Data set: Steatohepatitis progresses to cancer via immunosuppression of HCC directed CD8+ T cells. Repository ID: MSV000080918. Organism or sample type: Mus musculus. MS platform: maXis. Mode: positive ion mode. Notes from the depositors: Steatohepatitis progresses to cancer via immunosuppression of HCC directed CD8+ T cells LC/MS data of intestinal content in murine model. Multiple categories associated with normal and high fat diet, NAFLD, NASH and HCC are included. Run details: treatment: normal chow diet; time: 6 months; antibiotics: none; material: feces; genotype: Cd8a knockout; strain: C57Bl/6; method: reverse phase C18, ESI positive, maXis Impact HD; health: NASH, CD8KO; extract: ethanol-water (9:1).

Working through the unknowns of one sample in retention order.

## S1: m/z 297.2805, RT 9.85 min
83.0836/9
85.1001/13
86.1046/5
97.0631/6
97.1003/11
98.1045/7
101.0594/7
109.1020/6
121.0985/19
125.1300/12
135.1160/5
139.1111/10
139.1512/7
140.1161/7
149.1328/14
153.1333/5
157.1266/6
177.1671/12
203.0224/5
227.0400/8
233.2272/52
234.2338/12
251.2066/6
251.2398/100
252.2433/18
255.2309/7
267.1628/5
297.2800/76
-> Tentative composition C19H37O2+.

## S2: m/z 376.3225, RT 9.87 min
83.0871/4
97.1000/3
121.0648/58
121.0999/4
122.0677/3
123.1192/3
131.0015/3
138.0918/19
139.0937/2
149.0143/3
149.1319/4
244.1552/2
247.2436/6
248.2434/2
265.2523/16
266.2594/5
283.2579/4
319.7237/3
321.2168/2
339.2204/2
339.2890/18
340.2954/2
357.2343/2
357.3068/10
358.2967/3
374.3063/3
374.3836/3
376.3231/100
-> [M+H]+ of C24H41NO2; a weak lead is N-[2-(4-hydroxyphenyl)ethyl]hexadecanamide, CCCCCCCCCCCCCCCC(=O)NCCc1ccc(O)cc1 or something close to it. Likely class: Phenols. Estimated probability 0.65.
Peaks:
97.1000: C7H13+
121.0648: C8H9O+
138.0918: C8H12NO+
149.1319: C11H17+
247.2436: C18H31+ (C6H11NO2 lost)
265.2523: C18H33O+ (C6H9NO lost)
376.3231: C24H42NO2+ (precursor)
Structure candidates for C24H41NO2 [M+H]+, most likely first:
N-[2-(4-hydroxyphenyl)ethyl]hexadecanamide, CCCCCCCCCCCCCCCC(=O)NCCc1ccc(O)cc1: 0.22
N-[(4-methoxyphenyl)methyl]hexadecanamide, CCCCCCCCCCCCCCCC(=O)NCc1ccc(OC)cc1: 0.03
not listed: 0.75

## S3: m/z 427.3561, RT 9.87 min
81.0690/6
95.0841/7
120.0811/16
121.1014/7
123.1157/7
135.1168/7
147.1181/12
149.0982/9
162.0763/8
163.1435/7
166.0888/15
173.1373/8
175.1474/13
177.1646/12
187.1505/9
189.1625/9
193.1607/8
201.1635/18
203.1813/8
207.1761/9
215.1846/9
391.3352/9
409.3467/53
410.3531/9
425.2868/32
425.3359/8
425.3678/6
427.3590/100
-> Losses from the precursor: H2O to 409.3467, 2 H2O to 391.3352. Low-mass fragments fit 163.1435 C7H19N2O2+, 147.1181 C11H15+, 121.1014 C9H13+, 120.0811 C8H10N+.

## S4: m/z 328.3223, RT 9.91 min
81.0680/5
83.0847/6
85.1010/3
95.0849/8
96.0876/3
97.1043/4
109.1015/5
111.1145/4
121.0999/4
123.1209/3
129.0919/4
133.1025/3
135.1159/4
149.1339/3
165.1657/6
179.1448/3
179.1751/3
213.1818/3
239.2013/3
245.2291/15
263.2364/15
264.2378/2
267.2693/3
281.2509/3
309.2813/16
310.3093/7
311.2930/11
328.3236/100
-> C20H42NO2+; most likely C20H41NO2 as [M+H]+. No structure assigned.

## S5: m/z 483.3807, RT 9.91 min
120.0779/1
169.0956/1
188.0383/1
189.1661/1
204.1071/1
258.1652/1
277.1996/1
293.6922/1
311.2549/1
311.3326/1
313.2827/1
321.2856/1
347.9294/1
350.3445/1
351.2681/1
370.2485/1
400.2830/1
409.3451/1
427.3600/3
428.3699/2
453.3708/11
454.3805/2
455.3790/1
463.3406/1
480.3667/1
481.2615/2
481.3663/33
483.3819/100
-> Composition C30H52NaO3+; not identified further. A better scan would help confirm this.

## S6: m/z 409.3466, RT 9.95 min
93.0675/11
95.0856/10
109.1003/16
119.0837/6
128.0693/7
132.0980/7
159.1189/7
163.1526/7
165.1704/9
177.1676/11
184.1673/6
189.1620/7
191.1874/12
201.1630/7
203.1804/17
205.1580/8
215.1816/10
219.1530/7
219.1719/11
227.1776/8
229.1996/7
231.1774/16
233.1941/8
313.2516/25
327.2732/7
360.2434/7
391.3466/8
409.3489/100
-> Tentative composition C29H45O+.

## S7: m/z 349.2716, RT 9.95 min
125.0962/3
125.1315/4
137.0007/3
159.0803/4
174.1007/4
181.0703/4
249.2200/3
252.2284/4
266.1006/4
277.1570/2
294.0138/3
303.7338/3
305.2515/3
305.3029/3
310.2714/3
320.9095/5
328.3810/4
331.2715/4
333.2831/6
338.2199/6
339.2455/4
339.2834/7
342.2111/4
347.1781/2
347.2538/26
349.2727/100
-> Tentative composition C22H37O3+. A better scan would help confirm this.

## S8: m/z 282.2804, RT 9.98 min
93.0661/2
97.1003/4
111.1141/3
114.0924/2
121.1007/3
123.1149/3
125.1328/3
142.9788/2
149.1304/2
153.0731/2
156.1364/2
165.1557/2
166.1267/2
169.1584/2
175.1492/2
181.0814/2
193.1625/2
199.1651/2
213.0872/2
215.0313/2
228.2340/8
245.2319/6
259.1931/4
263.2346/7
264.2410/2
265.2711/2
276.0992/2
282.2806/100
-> Tentative composition C18H36NO+.

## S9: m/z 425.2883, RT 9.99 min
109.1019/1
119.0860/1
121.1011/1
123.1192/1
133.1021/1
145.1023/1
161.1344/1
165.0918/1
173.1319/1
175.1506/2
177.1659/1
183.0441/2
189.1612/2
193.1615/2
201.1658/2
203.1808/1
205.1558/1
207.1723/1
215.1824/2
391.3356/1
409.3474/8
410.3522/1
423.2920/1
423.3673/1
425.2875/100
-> Low-mass fragments fit 145.1023 C11H13+, 133.1021 C10H13+, 121.1011 C9H13+, 119.0860 C9H11+, 109.1019 C8H13+.

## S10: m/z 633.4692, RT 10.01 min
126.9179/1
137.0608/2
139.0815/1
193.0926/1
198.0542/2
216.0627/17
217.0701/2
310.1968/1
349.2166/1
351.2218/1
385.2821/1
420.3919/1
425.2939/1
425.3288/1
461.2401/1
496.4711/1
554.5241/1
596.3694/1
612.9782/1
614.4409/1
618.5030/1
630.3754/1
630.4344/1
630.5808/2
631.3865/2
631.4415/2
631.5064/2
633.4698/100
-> Tentative composition C36H66NaO7+. This ion alone may not settle the call. Estimated probability 0.78.
Peaks:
137.0608: C8H9O2+
425.2939: C24H41O6+
425.3288: C25H45O5+
633.4698: C36H66NaO7+ (precursor)

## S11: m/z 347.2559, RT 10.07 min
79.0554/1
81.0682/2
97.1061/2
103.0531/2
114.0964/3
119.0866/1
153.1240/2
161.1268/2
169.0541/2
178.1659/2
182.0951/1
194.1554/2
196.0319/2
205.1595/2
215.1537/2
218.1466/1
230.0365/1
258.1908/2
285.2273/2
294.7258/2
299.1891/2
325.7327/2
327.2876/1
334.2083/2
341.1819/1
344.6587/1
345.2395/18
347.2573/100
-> Tentative composition C20H36NaO3+. A better scan would help confirm this.

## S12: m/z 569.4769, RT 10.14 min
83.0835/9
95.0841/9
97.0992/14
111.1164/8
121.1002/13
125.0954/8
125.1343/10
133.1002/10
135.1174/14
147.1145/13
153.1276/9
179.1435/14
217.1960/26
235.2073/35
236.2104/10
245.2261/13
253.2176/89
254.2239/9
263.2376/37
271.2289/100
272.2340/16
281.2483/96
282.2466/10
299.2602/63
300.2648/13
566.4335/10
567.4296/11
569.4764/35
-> Tentative composition C34H65O6+. Estimated probability 0.69.
Peaks:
111.1164: C8H15+
121.1002: C9H13+
125.0954: C8H13O+
133.1002: C10H13+
135.1174: C10H15+
153.1276: C10H17O+
179.1435: C12H19O+
217.1960: C16H25+
235.2073: C16H27O+
245.2261: C18H29+
253.2176: C16H29O2+
263.2376: C18H31O+
271.2289: C16H31O3+
281.2483: C18H33O2+
299.2602: C18H35O3+
569.4764: C34H65O6+ (precursor)

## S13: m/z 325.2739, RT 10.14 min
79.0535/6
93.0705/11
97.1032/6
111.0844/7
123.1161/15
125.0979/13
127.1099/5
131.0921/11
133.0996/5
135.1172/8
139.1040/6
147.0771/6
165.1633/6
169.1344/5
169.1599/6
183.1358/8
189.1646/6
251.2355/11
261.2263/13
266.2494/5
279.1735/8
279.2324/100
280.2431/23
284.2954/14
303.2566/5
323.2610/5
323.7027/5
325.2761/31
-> Tentative composition C20H37O3+. Estimated probability 0.83.
Peaks:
79.0535: C6H7+
93.0705: C7H9+
123.1161: C9H15+
135.1172: C10H15+ (C10H22O3 lost)
165.1633: C12H21+ (C8H16O3 lost)
169.1599: C11H21O+ (C9H16O2 lost)
251.2355: C17H31O+ (C3H6O2 lost)
279.2324: C18H31O2+ (C2H6O lost)
325.2761: C20H37O3+ (precursor)

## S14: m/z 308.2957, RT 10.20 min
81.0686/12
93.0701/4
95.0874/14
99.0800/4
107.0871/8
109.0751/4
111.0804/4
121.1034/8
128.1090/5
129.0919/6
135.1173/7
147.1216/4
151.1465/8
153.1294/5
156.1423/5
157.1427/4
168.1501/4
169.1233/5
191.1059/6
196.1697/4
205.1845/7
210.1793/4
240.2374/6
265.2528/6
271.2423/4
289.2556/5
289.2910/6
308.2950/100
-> Low-mass fragments fit 135.1173 C10H15+, 93.0701 C7H9+.

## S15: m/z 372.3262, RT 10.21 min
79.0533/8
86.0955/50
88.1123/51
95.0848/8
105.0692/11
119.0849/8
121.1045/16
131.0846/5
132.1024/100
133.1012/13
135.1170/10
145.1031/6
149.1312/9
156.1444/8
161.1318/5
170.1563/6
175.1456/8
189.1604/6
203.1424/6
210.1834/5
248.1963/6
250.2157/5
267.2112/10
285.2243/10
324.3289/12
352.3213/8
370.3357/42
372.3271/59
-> Tentative composition C25H42NO+. A better scan would help confirm this.

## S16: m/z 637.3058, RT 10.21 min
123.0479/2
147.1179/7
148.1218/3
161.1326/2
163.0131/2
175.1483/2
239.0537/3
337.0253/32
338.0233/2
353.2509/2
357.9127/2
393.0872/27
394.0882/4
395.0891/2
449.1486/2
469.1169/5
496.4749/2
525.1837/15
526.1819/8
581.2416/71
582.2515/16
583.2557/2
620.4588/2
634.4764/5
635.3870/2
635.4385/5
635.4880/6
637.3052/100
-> Tentative composition C33H51O8P2+. Estimated probability 0.58.
Peaks:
147.1179: C11H15+
393.0872: C15H23O8P2+
469.1169: C21H27O8P2+ (C12H24 lost)
525.1837: C25H35O8P2+ (C8H16 lost)
581.2416: C29H43O8P2+ (C4H8 lost)
637.3052: C33H51O8P2+ (precursor)
Structure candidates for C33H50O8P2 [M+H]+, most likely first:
CC(C)(C)c1ccc(OP2(=O)OCC3(CO2)COP(=O)(Oc2ccc(C(C)(C)C)cc2C(C)(C)C)OC3)c(C(C)(C)C)c1: 0.47
not listed: 0.53

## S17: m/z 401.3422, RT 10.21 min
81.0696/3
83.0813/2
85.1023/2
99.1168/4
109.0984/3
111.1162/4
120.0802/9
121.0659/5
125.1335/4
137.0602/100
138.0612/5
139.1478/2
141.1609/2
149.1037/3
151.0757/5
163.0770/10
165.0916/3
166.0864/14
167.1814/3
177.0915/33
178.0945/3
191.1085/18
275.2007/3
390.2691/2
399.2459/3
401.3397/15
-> C27H45O2+; most likely C27H44O2 as [M+H]+. No structure assigned. Likely class: Prenol lipids. Estimated probability 0.81.
Peaks:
99.1168: C7H15+
121.0659: C8H9O+
125.1335: C9H17+
137.0602: C8H9O2+
151.0757: C9H11O2+
163.0770: C10H11O2+
177.0915: C11H13O2+
191.1085: C12H15O2+
401.3397: C27H45O2+ (precursor)
Structure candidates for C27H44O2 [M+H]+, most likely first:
CC(=CCCC(C)CCCC1(C)CCc2cc(O)cc(C)c2O1)CCCC(C)C: 0.30
not listed: 0.70

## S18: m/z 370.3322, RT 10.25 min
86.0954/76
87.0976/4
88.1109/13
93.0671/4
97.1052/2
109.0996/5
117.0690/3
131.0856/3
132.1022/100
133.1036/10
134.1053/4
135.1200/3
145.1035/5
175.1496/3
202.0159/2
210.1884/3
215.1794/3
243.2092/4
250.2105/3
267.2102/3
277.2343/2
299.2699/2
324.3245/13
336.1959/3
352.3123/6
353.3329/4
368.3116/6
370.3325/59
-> Composition C22H44NO3+; not identified further. A better scan would help confirm this. Estimated probability 0.97.
Peaks:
86.0954: C5H12N+
132.1022: C6H14NO2+
324.3245: C21H42NO+ (CH2O2 lost)
370.3325: C22H44NO3+ (precursor)

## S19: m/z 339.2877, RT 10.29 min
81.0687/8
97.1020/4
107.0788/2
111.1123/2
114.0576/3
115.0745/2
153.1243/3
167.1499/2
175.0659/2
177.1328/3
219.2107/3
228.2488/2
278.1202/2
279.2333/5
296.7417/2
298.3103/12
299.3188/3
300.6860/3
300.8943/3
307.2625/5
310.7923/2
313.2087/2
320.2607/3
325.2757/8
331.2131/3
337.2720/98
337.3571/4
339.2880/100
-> Tentative composition C21H39O3+. A better scan would help confirm this.
